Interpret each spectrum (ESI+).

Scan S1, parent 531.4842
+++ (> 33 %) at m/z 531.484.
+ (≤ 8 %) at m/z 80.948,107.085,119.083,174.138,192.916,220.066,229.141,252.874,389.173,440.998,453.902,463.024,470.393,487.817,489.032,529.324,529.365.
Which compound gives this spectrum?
Ion formula C32H64N2NaO2+; adduct and structure open. Another ion of the same compound would help confirm this. RT 9.7 min.

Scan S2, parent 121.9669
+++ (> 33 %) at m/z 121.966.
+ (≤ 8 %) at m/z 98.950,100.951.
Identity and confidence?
Reads as inorganic or metal-containing ion. (p = 0.80). RT 9.4 min.

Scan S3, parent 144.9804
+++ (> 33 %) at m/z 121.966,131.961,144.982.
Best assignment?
Reads as inorganic or metal-containing ion. (p = 0.80). RT 10.4 min.

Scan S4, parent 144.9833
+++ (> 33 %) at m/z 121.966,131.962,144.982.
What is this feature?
Reads as inorganic or metal-containing ion. (p = 0.80). RT 10.0 min.

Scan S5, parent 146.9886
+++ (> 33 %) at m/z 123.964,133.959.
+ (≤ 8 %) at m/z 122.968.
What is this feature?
Reads as inorganic or metal-containing ion. (p = 0.80). RT 10.5 min.

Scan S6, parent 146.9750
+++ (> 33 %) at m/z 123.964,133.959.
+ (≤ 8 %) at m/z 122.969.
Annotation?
Reads as inorganic or metal-containing ion. (p = 0.80). RT 10.5 min.

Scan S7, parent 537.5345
+++ (> 33 %) at m/z 282.279 [C18H36NO+],537.536 [precursor].
++ (8–33 %) at m/z 281.296 [C18H37N2+],283.284,299.305 [C18H39N2O+].
+ (≤ 8 %) at m/z 300.308.
Which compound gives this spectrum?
[M+H]+ of C34H68N2O2; a weak lead is N-[2-(hexadecanoylamino)ethyl]hexadecanamide, CCCCCCCCCCCCCCCC(=O)NCCNC(=O)CCCCCCCCCCCCCCC or something close to it. Class: Fatty Acyls. (p = 0.68). RT 10.5 min.
Candidates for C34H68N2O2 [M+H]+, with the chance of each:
N-[2-(hexadecanoylamino)ethyl]hexadecanamide, CCCCCCCCCCCCCCCC(=O)NCCNC(=O)CCCCCCCCCCCCCCC, p=68%
none of these, p=32%

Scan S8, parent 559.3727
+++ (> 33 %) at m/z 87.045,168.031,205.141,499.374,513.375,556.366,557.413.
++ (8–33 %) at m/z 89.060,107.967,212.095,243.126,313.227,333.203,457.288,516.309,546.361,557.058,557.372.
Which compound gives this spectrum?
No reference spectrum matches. No formula scored well. By mass alone: 89.060 C4H9O2+, 87.045 C4H7O2+. RT 9.6 min.

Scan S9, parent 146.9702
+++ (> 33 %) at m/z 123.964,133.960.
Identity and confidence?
Reads as inorganic or metal-containing ion. (p = 0.80). RT 10.4 min.

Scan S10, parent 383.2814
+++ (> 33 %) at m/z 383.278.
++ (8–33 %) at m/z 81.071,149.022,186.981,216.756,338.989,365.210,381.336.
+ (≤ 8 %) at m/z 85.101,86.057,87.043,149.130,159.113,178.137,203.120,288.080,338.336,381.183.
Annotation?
Tentative composition C22H39O5+. This scan alone may not settle the call. RT 9.6 min.

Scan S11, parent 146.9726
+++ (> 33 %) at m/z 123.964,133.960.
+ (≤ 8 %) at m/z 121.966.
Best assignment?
Reads as inorganic or metal-containing ion. (p = 0.80). RT 10.2 min.

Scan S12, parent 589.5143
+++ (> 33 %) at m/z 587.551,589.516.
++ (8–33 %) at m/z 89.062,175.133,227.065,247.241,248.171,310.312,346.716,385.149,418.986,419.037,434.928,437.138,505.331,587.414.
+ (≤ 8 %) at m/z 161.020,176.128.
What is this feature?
Tentative composition C36H70NaO4+. Another ion of the same compound would help confirm this. RT 10.0 min.

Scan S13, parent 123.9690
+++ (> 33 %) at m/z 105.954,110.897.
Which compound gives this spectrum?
Reads as inorganic or metal-containing ion. This scan alone may not settle the call. (p = 0.66). RT 10.2 min.

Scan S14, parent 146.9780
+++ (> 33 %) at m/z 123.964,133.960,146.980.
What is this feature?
Reads as inorganic or metal-containing ion. (p = 0.80). RT 10.3 min.

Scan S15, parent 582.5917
+++ (> 33 %) at m/z 282.280,299.305 [C18H39N2O+],537.534 [C34H69N2O2+ (C2H7N lost)],538.543.
++ (8–33 %) at m/z 281.294 [C18H37N2+],283.279,579.365,579.874.
+ (≤ 8 %) at m/z 123.118,177.106,177.124,216.929,258.164,300.298,301.312,515.886,537.246,539.546.
Best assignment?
Tentative composition C36H76N3O2+. (p = 0.84). RT 10.5 min.

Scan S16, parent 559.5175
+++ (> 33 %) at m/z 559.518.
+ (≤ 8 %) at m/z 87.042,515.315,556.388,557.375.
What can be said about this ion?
Tentative composition C34H68N2NaO2+. Another ion of the same compound would help confirm this. RT 10.5 min.

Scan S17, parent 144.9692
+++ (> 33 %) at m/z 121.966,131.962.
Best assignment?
Reads as inorganic or metal-containing ion. (p = 0.80). RT 10.5 min.

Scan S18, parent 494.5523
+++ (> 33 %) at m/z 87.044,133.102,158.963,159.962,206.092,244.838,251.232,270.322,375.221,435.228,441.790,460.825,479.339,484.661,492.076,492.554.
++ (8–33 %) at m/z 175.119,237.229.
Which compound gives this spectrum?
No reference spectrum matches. No formula scored well. By mass alone: 133.102 C10H13+, 87.044 C4H7O2+. RT 9.6 min.

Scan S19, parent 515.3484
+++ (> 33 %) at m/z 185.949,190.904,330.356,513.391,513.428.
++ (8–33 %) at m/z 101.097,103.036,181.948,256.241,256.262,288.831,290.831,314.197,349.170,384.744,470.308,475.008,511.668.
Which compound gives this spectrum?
Tentative composition C28H52O6P+. This scan alone may not settle the call. RT 9.4 min.

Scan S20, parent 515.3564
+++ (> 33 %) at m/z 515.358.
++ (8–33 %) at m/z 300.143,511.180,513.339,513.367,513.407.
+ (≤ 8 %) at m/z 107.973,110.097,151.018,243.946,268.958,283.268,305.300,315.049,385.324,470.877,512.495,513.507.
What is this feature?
Tentative composition C28H51O8+. This scan alone may not settle the call. RT 10.0 min.

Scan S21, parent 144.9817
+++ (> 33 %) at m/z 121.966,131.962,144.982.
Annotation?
Reads as inorganic or metal-containing ion. (p = 0.80). RT 10.1 min.

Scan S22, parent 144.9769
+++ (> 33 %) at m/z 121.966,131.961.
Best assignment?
Reads as inorganic or metal-containing ion. (p = 0.80). RT 10.1 min.

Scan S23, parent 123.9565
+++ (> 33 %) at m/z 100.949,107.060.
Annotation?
Reads as inorganic or metal-containing ion. This scan alone may not settle the call. (p = 0.63). RT 10.4 min.

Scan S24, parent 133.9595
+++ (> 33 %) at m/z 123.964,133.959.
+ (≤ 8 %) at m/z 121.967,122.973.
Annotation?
Reads as inorganic or metal-containing ion. This scan alone may not settle the call. (p = 0.67). RT 10.0 min.

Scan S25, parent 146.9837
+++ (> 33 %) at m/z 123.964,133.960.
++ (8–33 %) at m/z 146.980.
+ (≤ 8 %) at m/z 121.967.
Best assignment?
Reads as inorganic or metal-containing ion. (p = 0.80). RT 10.4 min.

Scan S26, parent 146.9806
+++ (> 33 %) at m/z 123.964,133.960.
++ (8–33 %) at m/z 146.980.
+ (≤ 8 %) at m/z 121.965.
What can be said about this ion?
Reads as inorganic or metal-containing ion. (p = 0.80). RT 10.3 min.

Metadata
Mass spectrometer: maXis
Study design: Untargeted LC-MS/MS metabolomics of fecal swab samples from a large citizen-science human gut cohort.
Run type: blank
Dataset: AmericanGut3K dataset
